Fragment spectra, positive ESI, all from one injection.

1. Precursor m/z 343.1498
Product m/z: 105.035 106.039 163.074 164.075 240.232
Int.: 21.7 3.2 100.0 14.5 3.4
assignment: [C7H5O+] - [C10H11O2+] - -
Annotation: [M+H]+ of C20H22O5; best candidate, uncertain: Di(propylene glycol) dibenzoate, CC(COCC(C)OC(=O)c1ccccc1)OC(=O)c1ccccc1. Likely class: Benzene and substituted derivatives. RT 223 s.
Structure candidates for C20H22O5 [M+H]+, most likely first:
  Di(propylene glycol) dibenzoate, CC(COCC(C)OC(=O)c1ccccc1)OC(=O)c1ccccc1 0.61
  2-(2-benzoyloxypropoxy)propyl benzoate, CC(COC(=O)c1ccccc1)OCC(C)OC(=O)c1ccccc1 0.11
  3-(3-benzoyloxypropoxy)propyl benzoate, O=C(OCCCOCCCOC(=O)c1ccccc1)c1ccccc1 0.10
  2-(1-benzoyloxypropan-2-yloxy)propyl benzoate, CC(COC(=O)c1ccccc1)OC(C)COC(=O)c1ccccc1 0.09
  other 0.09

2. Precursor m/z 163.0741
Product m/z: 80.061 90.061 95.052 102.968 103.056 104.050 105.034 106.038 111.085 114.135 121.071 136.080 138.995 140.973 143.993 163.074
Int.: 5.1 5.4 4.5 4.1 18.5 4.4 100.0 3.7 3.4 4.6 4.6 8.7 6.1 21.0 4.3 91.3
assignment: - - - - [C8H7+ (loss of C2H4O2)] - [C7H5O+ (loss of C3H6O)] - - - - - - - - [C10H11O2+ precursor]
Annotation: Ion formula C10H11O2+; adduct and structure open. This scan alone may not settle the call. RT 223 s.
Structure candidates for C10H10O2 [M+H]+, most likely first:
  Benzoylacetone, CC(=O)CC(=O)c1ccccc1 0.44
  Allyl benzoate, C=CCOC(=O)c1ccccc1 0.09
  other 0.47

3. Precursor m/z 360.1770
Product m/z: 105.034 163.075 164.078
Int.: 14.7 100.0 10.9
assignment: [C7H5O+] [C10H11O2+] -
Annotation: [M+NH4]+ of C20H22O5; best candidate, uncertain: Di(propylene glycol) dibenzoate, CC(COCC(C)OC(=O)c1ccccc1)OC(=O)c1ccccc1. Likely class: Benzene and substituted derivatives. RT 221 s.
Structure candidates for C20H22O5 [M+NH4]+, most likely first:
  Di(propylene glycol) dibenzoate, CC(COCC(C)OC(=O)c1ccccc1)OC(=O)c1ccccc1 0.63
  2-(2-benzoyloxypropoxy)propyl benzoate, CC(COC(=O)c1ccccc1)OCC(C)OC(=O)c1ccccc1 0.14
  2-(1-benzoyloxypropan-2-yloxy)propyl benzoate, CC(COC(=O)c1ccccc1)OC(C)COC(=O)c1ccccc1 0.06
  3-(3-benzoyloxypropoxy)propyl benzoate, O=C(OCCCOCCCOC(=O)c1ccccc1)c1ccccc1 0.04
  other 0.13

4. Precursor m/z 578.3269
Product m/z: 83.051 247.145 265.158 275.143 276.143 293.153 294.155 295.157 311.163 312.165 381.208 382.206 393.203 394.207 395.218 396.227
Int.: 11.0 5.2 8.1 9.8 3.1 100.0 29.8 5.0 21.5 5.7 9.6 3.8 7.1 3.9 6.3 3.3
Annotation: Ranked ion formulas (unconfirmed): C31H49NO7P+, score 0.16. Small ions: 83.051 C5H7O+. RT 223 s.

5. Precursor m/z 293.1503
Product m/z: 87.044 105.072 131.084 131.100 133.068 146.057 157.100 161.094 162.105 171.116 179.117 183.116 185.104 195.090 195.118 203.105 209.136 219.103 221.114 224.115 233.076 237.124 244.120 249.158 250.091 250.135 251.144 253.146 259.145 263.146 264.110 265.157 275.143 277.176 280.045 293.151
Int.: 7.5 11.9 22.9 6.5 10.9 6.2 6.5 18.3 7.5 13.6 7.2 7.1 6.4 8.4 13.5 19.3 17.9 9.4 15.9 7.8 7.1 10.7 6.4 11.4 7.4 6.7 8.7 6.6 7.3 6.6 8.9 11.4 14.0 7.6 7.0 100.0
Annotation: Precursor loses CO to 265.157, CO2 to 249.158. Small ions: 87.044 C4H7O2+. RT 228 s.

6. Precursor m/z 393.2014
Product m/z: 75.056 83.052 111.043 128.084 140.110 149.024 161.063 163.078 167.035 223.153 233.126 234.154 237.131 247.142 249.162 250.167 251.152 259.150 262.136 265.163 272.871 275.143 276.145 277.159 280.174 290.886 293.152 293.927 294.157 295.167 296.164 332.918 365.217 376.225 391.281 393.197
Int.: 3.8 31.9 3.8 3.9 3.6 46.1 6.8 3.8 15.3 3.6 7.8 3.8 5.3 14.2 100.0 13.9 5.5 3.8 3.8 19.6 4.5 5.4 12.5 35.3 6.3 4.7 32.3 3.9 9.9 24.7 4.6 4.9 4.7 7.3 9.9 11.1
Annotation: Precursor loses C6H10O4 to 247.142. RT 230 s.

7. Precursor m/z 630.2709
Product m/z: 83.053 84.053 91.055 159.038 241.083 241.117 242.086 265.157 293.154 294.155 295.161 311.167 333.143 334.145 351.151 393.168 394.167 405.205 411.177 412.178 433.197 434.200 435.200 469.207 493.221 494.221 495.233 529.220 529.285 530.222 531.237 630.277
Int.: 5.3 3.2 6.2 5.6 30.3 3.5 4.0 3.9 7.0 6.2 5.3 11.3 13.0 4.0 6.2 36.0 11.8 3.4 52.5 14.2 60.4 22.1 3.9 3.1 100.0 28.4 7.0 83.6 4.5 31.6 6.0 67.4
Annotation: Ranked ion formulas (unconfirmed): C36H40NO9+, score 0.14; C24H44N3O16+, score 0.10. RT 229 s.

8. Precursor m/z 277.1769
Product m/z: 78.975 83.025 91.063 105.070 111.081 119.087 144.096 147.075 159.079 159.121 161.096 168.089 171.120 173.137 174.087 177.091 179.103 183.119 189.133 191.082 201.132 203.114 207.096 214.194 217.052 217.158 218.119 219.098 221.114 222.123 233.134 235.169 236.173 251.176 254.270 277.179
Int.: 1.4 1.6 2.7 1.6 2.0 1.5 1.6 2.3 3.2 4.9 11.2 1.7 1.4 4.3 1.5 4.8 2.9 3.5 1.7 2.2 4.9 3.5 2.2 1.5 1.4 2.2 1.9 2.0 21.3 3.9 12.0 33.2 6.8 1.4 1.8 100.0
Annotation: Ion formula C17H25O3+; adduct and structure open. This scan alone may not settle the call. RT 220 s.

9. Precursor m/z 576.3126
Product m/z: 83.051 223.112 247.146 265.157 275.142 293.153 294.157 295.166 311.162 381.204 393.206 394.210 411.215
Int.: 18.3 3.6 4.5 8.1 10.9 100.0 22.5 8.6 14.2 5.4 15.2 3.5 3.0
assignment: - - [C19H19+] [C19H21O+] [C20H19O+] [C20H21O2+] - [C20H23O2+] [C20H23O3+] [C24H29O4+] - - -
Annotation: [M+NH4]+ of C31H42O9; a weak lead is CC=C(C)C(=O)OCC1(C)C2C3C=C(COC(C)=O)CC4(O)C(=O)C(C)=CC4C3(O)C(C)CC21OC(=O)C(C)C or something close to it. Likely class: Prenol lipids. RT 214 s.
Structure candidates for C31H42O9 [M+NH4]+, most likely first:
  CC=C(C)C(=O)OCC1(C)C2C3C=C(COC(C)=O)CC4(O)C(=O)C(C)=CC4C3(O)C(C)CC21OC(=O)C(C)C 0.18
  CC=C(C)C(=O)OC12CC(C)C3(O)C(C=C(COC(C)=O)CC4(O)C(=O)C(C)=CC43)C1C2(C)COC(=O)C(C)C 0.11
  other 0.71

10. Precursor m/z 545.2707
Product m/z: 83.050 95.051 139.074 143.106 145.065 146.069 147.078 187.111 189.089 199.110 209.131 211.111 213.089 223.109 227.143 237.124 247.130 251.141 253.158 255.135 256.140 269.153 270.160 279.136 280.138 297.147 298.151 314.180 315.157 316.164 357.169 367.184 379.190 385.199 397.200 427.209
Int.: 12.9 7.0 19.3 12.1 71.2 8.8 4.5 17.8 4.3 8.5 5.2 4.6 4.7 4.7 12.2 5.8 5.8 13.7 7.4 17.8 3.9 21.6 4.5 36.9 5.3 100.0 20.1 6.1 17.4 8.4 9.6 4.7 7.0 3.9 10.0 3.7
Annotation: Ranked ion formulas (unconfirmed): C28H42NaO9+, score 0.14. Small ions: 95.051 C6H7O+. RT 234 s.

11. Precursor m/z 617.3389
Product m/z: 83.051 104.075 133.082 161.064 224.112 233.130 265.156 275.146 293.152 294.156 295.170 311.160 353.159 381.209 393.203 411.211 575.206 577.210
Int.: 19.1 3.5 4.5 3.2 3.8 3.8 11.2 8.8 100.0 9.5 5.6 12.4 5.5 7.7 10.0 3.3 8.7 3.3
assignment: - - - - - - - - - - [C20H23O2+] [C15H23N2O5+] [C18H25O7+] - - - - -
Annotation: Tentative composition C33H49N2O9+. Another ion of the same compound would help confirm this. RT 213 s.

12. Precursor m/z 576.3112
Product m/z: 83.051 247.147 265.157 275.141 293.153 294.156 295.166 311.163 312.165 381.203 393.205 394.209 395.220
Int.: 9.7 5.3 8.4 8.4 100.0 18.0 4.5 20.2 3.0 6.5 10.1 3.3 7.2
assignment: - [C19H19+] [C19H21O+] [C20H19O+] [C20H21O2+] - [C20H23O2+] [C20H23O3+] - [C24H29O4+] - - [C25H31O4+]
Annotation: [M+NH4]+ of C31H42O9; a weak lead is CC=C(C)C(=O)OCC1(C)C2C3C=C(COC(C)=O)CC4(O)C(=O)C(C)=CC4C3(O)C(C)CC21OC(=O)C(C)C or something close to it. Likely class: Prenol lipids. RT 217 s.
Structure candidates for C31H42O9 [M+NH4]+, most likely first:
  CC=C(C)C(=O)OCC1(C)C2C3C=C(COC(C)=O)CC4(O)C(=O)C(C)=CC4C3(O)C(C)CC21OC(=O)C(C)C 0.18
  CC=C(C)C(=O)OC12CC(C)C3(O)C(C=C(COC(C)=O)CC4(O)C(=O)C(C)=CC43)C1C2(C)COC(=O)C(C)C 0.11
  other 0.71

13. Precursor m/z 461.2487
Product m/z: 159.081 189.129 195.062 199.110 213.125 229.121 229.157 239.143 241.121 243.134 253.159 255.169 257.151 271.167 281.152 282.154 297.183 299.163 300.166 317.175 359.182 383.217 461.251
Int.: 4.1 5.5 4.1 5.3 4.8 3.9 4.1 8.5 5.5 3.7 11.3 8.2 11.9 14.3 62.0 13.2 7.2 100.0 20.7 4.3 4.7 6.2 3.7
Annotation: Ranked ion formulas (unconfirmed): C21H37N2O9+, score 0.12. RT 221 s.

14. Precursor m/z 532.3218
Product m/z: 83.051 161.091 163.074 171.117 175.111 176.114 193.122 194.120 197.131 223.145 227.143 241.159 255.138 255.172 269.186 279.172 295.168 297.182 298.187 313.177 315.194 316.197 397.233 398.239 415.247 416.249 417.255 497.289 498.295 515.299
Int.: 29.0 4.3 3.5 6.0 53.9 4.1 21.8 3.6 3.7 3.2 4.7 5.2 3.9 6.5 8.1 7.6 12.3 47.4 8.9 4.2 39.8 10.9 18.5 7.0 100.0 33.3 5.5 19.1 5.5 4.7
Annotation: Ranked ion formulas (unconfirmed): C25H46N3O9+, score 0.16. RT 232 s.

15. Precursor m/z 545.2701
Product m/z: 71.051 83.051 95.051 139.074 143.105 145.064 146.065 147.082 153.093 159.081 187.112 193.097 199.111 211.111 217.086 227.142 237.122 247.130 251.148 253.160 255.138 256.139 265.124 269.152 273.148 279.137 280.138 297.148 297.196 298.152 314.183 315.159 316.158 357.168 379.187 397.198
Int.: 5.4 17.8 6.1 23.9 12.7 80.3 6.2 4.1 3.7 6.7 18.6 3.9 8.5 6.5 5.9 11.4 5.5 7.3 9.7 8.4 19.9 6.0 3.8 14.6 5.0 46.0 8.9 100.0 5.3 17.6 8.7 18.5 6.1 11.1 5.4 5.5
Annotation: Small ions: 95.051 C6H7O+, 83.051 C5H7O+. RT 233 s.

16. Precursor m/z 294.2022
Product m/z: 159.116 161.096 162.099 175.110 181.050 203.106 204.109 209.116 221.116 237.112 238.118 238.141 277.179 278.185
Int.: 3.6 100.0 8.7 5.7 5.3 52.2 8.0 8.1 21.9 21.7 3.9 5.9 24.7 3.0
assignment: - [C11H13O+] - [C12H15O+] - - - [C12H17O3+ (loss of C5H11N)] [C13H17O3+ (loss of C4H11N)] - - [C13H20NO3+ (loss of C4H8)] [C17H25O3+ (loss of NH3)] -
Annotation: Likely formula C17H24O3 ([M+NH4]+, ion C17H28NO3+). RT 220 s.

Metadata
Source given for the study: eudicotyledons
MS platform: Maxis II q-TOF
Preparation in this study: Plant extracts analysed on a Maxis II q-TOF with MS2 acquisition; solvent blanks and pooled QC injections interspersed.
Title: Various plant parts
